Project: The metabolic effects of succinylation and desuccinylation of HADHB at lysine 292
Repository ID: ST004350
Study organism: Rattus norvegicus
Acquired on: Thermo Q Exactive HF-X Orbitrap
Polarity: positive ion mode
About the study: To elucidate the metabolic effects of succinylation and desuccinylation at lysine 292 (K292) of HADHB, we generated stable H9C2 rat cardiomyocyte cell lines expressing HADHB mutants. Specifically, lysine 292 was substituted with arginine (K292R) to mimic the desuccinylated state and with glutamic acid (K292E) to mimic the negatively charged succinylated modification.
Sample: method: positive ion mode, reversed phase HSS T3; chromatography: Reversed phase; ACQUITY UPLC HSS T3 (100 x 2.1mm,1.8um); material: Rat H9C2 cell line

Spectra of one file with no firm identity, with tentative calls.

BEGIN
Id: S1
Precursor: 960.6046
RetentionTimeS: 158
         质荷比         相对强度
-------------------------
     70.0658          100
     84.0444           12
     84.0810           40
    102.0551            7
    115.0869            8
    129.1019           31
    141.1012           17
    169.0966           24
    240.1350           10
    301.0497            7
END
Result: By mass alone: 115.0869 C5H11N2O+, 102.0551 C4H8NO2+, 84.0810 C5H10N+, 84.0444 C4H6NO+, 70.0658 C4H8N+. Commonly read as 84.0810 (lysine or pipecolate immonium), 70.0658 (proline immonium), though other structures fit.

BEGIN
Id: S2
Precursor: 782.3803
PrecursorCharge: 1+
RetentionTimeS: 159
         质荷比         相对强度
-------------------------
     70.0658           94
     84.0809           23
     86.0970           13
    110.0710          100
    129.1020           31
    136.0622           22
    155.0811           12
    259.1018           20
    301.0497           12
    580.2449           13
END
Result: By mass alone: 110.0710 C5H8N3+, 86.0970 C5H12N+, 84.0809 C5H10N+, 70.0658 C4H8N+. Commonly read as 110.0710 (histidine immonium), 84.0809 (lysine or pipecolate immonium), 70.0658 (proline immonium), though other structures fit.

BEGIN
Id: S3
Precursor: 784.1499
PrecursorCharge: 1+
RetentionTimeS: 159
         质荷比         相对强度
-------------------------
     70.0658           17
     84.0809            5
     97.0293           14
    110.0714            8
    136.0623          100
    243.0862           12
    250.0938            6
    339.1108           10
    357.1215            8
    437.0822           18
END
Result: By mass alone: 110.0714 C5H8N3+, 97.0293 C5H5O2+, 70.0658 C4H8N+. Commonly read as 70.0658 (proline immonium), though other structures fit.

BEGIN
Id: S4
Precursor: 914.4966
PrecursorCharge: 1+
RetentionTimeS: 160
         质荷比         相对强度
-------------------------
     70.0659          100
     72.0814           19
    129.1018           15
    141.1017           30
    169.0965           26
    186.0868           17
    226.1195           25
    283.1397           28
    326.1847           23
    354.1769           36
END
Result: By mass alone: 72.0814 C4H10N+, 70.0659 C4H8N+. Commonly read as 70.0659 (proline immonium), though other structures fit.

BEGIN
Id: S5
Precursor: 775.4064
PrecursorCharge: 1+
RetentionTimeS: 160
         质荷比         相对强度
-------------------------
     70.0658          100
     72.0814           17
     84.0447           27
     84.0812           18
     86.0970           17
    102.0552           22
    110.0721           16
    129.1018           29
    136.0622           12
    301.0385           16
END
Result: By mass alone: 102.0552 C4H8NO2+, 86.0970 C5H12N+, 84.0812 C5H10N+, 84.0447 C4H6NO+, 72.0814 C4H10N+, 70.0658 C4H8N+. Commonly read as 86.0970 (leucine or isoleucine immonium), 84.0812 (lysine or pipecolate immonium), 84.0447 (glutamate or glutamine fragment), though other structures fit.

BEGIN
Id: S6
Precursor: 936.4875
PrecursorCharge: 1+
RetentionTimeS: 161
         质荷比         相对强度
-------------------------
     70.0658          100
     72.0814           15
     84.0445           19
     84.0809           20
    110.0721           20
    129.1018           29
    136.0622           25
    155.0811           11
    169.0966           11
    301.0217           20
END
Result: By mass alone: 84.0809 C5H10N+, 84.0445 C4H6NO+, 72.0814 C4H10N+, 70.0658 C4H8N+. Commonly read as 84.0809 (lysine or pipecolate immonium), 84.0445 (glutamate or glutamine fragment), 70.0658 (proline immonium), though other structures fit.

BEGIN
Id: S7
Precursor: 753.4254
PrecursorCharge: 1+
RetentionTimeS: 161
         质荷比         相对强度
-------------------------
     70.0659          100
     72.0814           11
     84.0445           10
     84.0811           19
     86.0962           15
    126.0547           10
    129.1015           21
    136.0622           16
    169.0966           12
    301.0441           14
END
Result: By mass alone: 86.0962 C5H12N+, 84.0811 C5H10N+, 84.0445 C4H6NO+, 72.0814 C4H10N+, 70.0659 C4H8N+. Commonly read as 84.0811 (lysine or pipecolate immonium), 70.0659 (proline immonium), though other structures fit.

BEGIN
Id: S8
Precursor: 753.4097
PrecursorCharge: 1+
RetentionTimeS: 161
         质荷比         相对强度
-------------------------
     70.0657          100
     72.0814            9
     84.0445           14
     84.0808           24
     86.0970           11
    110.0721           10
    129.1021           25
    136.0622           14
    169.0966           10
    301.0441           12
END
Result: By mass alone: 86.0970 C5H12N+, 84.0808 C5H10N+, 84.0445 C4H6NO+, 72.0814 C4H10N+, 70.0657 C4H8N+. Commonly read as 84.0808 (lysine or pipecolate immonium), 70.0657 (proline immonium), though other structures fit.

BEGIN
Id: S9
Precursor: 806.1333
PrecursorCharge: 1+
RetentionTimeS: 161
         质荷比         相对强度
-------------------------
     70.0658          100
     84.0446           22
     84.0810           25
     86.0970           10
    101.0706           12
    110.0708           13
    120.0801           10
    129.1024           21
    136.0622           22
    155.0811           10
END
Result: By mass alone: 110.0708 C5H8N3+, 101.0706 C4H9N2O+, 86.0970 C5H12N+, 84.0810 C5H10N+, 84.0446 C4H6NO+, 70.0658 C4H8N+. Commonly read as 84.0810 (lysine or pipecolate immonium), 84.0446 (glutamate or glutamine fragment), 70.0658 (proline immonium), though other structures fit.

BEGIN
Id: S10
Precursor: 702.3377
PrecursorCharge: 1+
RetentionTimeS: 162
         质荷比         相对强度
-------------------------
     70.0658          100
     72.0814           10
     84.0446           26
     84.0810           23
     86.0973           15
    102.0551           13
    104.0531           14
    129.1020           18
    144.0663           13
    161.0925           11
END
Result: Candidate ion formulas, none certain: C40H52N3O4S2+ 0.25. By mass alone: 161.0925 C6H13N2O3+, 144.0663 C6H10NO3+, 102.0551 C4H8NO2+, 86.0973 C5H12N+, 84.0810 C5H10N+, 84.0446 C4H6NO+, 72.0814 C4H10N+, 70.0658 C4H8N+. Commonly read as 84.0810 (lysine or pipecolate immonium), 84.0446 (glutamate or glutamine fragment), 70.0658 (proline immonium), though other structures fit.

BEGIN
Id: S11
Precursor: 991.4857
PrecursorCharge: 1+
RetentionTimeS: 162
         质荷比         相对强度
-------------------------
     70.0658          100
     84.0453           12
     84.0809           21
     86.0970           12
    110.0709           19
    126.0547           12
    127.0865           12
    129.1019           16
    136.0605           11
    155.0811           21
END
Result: By mass alone: 110.0709 C5H8N3+, 86.0970 C5H12N+, 84.0809 C5H10N+, 70.0658 C4H8N+. Commonly read as 110.0709 (histidine immonium), 84.0809 (lysine or pipecolate immonium), 70.0658 (proline immonium), though other structures fit.

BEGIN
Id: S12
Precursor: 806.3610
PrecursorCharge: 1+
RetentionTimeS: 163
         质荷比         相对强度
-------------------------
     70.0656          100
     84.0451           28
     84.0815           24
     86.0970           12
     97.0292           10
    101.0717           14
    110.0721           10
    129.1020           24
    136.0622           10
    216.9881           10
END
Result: By mass alone: 101.0717 C4H9N2O+, 97.0292 C5H5O2+, 86.0970 C5H12N+, 84.0815 C5H10N+, 84.0451 C4H6NO+, 70.0656 C4H8N+. Commonly read as 84.0815 (lysine or pipecolate immonium), 84.0451 (glutamate or glutamine fragment), 70.0656 (proline immonium), though other structures fit.

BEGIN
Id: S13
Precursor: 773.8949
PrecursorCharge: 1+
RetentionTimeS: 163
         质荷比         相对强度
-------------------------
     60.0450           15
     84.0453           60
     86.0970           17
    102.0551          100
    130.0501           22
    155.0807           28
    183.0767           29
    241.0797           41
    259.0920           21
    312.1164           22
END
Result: By mass alone: 130.0501 C5H8NO3+, 102.0551 C4H8NO2+, 86.0970 C5H12N+, 60.0450 C2H6NO+. Commonly read as 86.0970 (leucine or isoleucine immonium), though other structures fit.

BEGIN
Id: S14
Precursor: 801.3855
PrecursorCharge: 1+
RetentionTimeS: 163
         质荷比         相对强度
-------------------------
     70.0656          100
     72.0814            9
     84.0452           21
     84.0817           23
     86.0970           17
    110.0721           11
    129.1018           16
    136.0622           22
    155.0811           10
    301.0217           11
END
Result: By mass alone: 86.0970 C5H12N+, 84.0452 C4H6NO+, 72.0814 C4H10N+, 70.0656 C4H8N+. Commonly read as 86.0970 (leucine or isoleucine immonium), 84.0452 (glutamate or glutamine fragment), 70.0656 (proline immonium), though other structures fit.

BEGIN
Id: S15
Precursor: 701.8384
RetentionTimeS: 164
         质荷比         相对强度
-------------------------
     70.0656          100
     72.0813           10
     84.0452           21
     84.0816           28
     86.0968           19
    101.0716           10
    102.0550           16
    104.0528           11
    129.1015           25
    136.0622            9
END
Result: By mass alone: 102.0550 C4H8NO2+, 101.0716 C4H9N2O+, 86.0968 C5H12N+, 84.0452 C4H6NO+, 72.0813 C4H10N+, 70.0656 C4H8N+. Commonly read as 86.0968 (leucine or isoleucine immonium), 84.0452 (glutamate or glutamine fragment), 70.0656 (proline immonium), though other structures fit.

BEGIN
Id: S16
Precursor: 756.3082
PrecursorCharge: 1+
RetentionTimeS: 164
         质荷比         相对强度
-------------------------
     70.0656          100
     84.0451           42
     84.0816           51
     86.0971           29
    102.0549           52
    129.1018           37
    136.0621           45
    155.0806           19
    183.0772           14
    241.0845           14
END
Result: By mass alone: 102.0549 C4H8NO2+, 86.0971 C5H12N+, 84.0816 C5H10N+, 84.0451 C4H6NO+, 70.0656 C4H8N+. Commonly read as 86.0971 (leucine or isoleucine immonium), 84.0816 (lysine or pipecolate immonium), 84.0451 (glutamate or glutamine fragment), though other structures fit.

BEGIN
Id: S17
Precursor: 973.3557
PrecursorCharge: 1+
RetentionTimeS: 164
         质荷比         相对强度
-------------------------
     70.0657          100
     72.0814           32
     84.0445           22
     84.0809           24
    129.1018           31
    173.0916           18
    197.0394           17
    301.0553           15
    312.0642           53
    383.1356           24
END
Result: By mass alone: 173.0916 C7H13N2O3+, 84.0809 C5H10N+, 84.0445 C4H6NO+, 72.0814 C4H10N+, 70.0657 C4H8N+. Commonly read as 84.0809 (lysine or pipecolate immonium), 84.0445 (glutamate or glutamine fragment), 70.0657 (proline immonium), though other structures fit.

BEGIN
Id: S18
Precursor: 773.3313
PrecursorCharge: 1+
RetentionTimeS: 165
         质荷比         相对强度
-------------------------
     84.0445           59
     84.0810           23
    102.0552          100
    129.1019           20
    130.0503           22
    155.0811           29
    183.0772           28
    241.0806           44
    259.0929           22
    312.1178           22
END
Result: By mass alone: 130.0503 C5H8NO3+, 102.0552 C4H8NO2+, 84.0810 C5H10N+, 84.0445 C4H6NO+. Commonly read as 84.0810 (lysine or pipecolate immonium), 84.0445 (glutamate or glutamine fragment), though other structures fit.

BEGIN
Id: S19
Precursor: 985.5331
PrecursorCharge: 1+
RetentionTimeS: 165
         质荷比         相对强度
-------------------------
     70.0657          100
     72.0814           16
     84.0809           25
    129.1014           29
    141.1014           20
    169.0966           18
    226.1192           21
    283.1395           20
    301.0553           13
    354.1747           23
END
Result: By mass alone: 84.0809 C5H10N+, 72.0814 C4H10N+, 70.0657 C4H8N+. Commonly read as 84.0809 (lysine or pipecolate immonium), 70.0657 (proline immonium), though other structures fit.

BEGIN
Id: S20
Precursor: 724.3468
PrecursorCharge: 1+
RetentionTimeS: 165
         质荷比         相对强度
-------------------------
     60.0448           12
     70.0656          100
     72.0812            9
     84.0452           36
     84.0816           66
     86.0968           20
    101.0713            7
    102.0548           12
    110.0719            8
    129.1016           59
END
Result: By mass alone: 102.0548 C4H8NO2+, 101.0713 C4H9N2O+, 86.0968 C5H12N+, 84.0816 C5H10N+, 84.0452 C4H6NO+, 72.0812 C4H10N+, 70.0656 C4H8N+, 60.0448 C2H6NO+. Commonly read as 86.0968 (leucine or isoleucine immonium), 84.0816 (lysine or pipecolate immonium), 84.0452 (glutamate or glutamine fragment), though other structures fit.

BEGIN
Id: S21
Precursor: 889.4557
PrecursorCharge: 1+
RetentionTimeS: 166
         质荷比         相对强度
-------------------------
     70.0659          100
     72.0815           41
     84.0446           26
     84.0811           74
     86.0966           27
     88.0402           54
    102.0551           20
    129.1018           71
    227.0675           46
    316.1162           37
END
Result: By mass alone: 102.0551 C4H8NO2+, 86.0966 C5H12N+, 84.0811 C5H10N+, 84.0446 C4H6NO+, 72.0815 C4H10N+, 70.0659 C4H8N+. Commonly read as 86.0966 (leucine or isoleucine immonium), 84.0811 (lysine or pipecolate immonium), 84.0446 (glutamate or glutamine fragment), though other structures fit.

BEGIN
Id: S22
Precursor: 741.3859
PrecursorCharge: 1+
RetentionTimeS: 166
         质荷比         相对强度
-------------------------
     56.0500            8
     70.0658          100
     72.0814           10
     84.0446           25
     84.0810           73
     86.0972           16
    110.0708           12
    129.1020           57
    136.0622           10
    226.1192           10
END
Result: By mass alone: 110.0708 C5H8N3+, 86.0972 C5H12N+, 84.0810 C5H10N+, 84.0446 C4H6NO+, 72.0814 C4H10N+, 70.0658 C4H8N+, 56.0500 C3H6N+. Commonly read as 86.0972 (leucine or isoleucine immonium), 84.0810 (lysine or pipecolate immonium), 84.0446 (glutamate or glutamine fragment), though other structures fit.

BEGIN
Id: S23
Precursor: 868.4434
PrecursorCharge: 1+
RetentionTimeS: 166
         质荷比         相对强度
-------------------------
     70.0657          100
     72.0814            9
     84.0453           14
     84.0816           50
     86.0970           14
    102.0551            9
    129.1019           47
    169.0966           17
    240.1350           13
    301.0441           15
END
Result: By mass alone: 102.0551 C4H8NO2+, 86.0970 C5H12N+, 84.0816 C5H10N+, 72.0814 C4H10N+, 70.0657 C4H8N+. Commonly read as 84.0816 (lysine or pipecolate immonium), 70.0657 (proline immonium), though other structures fit.

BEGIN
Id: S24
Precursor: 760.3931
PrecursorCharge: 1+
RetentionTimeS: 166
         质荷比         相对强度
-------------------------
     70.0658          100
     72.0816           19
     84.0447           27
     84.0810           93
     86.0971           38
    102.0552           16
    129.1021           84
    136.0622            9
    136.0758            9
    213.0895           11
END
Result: By mass alone: 136.0758 C8H10NO+, 102.0552 C4H8NO2+, 86.0971 C5H12N+, 84.0810 C5H10N+, 84.0447 C4H6NO+, 72.0816 C4H10N+, 70.0658 C4H8N+. Commonly read as 86.0971 (leucine or isoleucine immonium), 84.0810 (lysine or pipecolate immonium), 84.0447 (glutamate or glutamine fragment), though other structures fit.

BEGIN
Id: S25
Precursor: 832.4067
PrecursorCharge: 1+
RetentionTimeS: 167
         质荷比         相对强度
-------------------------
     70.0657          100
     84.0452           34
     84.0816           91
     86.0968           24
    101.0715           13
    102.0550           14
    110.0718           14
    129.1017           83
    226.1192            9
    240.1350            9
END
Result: By mass alone: 102.0550 C4H8NO2+, 101.0715 C4H9N2O+, 86.0968 C5H12N+, 84.0816 C5H10N+, 84.0452 C4H6NO+, 70.0657 C4H8N+. Commonly read as 86.0968 (leucine or isoleucine immonium), 84.0816 (lysine or pipecolate immonium), 84.0452 (glutamate or glutamine fragment), though other structures fit.

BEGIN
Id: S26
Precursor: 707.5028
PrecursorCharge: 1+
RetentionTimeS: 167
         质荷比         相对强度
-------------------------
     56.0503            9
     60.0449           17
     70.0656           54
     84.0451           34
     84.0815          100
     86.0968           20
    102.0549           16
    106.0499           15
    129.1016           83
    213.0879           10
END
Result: By mass alone: 106.0499 C3H8NO3+, 102.0549 C4H8NO2+, 86.0968 C5H12N+, 84.0815 C5H10N+, 84.0451 C4H6NO+, 70.0656 C4H8N+, 60.0449 C2H6NO+, 56.0503 C3H6N+. Commonly read as 86.0968 (leucine or isoleucine immonium), 84.0815 (lysine or pipecolate immonium), 84.0451 (glutamate or glutamine fragment), though other structures fit.

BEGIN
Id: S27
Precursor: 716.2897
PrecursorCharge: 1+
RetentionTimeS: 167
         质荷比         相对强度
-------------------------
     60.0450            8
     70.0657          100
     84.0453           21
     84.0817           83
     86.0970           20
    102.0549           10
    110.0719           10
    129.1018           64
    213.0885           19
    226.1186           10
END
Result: By mass alone: 102.0549 C4H8NO2+, 86.0970 C5H12N+, 84.0453 C4H6NO+, 70.0657 C4H8N+, 60.0450 C2H6NO+. Commonly read as 86.0970 (leucine or isoleucine immonium), 84.0453 (glutamate or glutamine fragment), 70.0657 (proline immonium), though other structures fit.

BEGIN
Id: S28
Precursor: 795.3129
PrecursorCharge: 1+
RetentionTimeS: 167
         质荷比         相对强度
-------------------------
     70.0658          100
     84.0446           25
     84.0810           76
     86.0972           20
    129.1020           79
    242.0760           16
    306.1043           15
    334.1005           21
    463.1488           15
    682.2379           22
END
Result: By mass alone: 86.0972 C5H12N+, 84.0810 C5H10N+, 84.0446 C4H6NO+, 70.0658 C4H8N+. Commonly read as 86.0972 (leucine or isoleucine immonium), 84.0810 (lysine or pipecolate immonium), 84.0446 (glutamate or glutamine fragment), though other structures fit.

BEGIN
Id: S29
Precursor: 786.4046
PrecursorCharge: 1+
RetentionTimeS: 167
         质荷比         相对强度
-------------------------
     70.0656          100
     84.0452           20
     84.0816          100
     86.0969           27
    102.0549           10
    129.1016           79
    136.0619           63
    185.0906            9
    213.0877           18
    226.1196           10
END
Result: By mass alone: 136.0619 C5H6N5+, 102.0549 C4H8NO2+, 86.0969 C5H12N+, 84.0816 C5H10N+, 84.0452 C4H6NO+, 70.0656 C4H8N+. Commonly read as 136.0619 (protonated adenine), 86.0969 (leucine or isoleucine immonium), 84.0816 (lysine or pipecolate immonium), though other structures fit.

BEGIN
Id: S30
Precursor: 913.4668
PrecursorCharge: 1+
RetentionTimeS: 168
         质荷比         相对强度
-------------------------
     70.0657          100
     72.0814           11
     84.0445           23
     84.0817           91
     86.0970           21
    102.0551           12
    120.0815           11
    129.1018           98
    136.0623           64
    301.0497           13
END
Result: By mass alone: 102.0551 C4H8NO2+, 86.0970 C5H12N+, 84.0445 C4H6NO+, 72.0814 C4H10N+, 70.0657 C4H8N+. Commonly read as 86.0970 (leucine or isoleucine immonium), 84.0445 (glutamate or glutamine fragment), 70.0657 (proline immonium), though other structures fit.

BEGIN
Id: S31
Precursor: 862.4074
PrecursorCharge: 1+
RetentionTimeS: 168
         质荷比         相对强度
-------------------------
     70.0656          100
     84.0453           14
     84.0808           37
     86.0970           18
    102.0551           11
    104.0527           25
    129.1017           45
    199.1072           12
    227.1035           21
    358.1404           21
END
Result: By mass alone: 102.0551 C4H8NO2+, 86.0970 C5H12N+, 84.0808 C5H10N+, 70.0656 C4H8N+. Commonly read as 86.0970 (leucine or isoleucine immonium), 84.0808 (lysine or pipecolate immonium), 70.0656 (proline immonium), though other structures fit.

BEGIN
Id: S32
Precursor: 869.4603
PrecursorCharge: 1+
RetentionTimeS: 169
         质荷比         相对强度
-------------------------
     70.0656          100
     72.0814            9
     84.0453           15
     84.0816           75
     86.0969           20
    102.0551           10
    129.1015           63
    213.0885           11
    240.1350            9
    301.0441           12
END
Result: By mass alone: 102.0551 C4H8NO2+, 86.0969 C5H12N+, 84.0816 C5H10N+, 72.0814 C4H10N+, 70.0656 C4H8N+. Commonly read as 86.0969 (leucine or isoleucine immonium), 84.0816 (lysine or pipecolate immonium), 70.0656 (proline immonium), though other structures fit.

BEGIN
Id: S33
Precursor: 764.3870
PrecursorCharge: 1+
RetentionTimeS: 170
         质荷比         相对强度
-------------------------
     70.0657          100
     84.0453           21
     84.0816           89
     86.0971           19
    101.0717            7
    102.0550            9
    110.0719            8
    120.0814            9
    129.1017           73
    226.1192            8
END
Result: By mass alone: 102.0550 C4H8NO2+, 101.0717 C4H9N2O+, 86.0971 C5H12N+, 84.0816 C5H10N+, 70.0657 C4H8N+. Commonly read as 86.0971 (leucine or isoleucine immonium), 84.0816 (lysine or pipecolate immonium), 70.0657 (proline immonium), though other structures fit.

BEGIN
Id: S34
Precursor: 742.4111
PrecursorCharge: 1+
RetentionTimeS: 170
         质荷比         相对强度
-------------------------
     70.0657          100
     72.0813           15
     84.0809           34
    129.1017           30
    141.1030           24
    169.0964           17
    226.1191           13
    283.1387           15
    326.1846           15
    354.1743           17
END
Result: Candidate ion formulas, none certain: C36H60N3O13+ 0.11. By mass alone: 84.0809 C5H10N+, 72.0813 C4H10N+, 70.0657 C4H8N+. Commonly read as 84.0809 (lysine or pipecolate immonium), 70.0657 (proline immonium), though other structures fit.
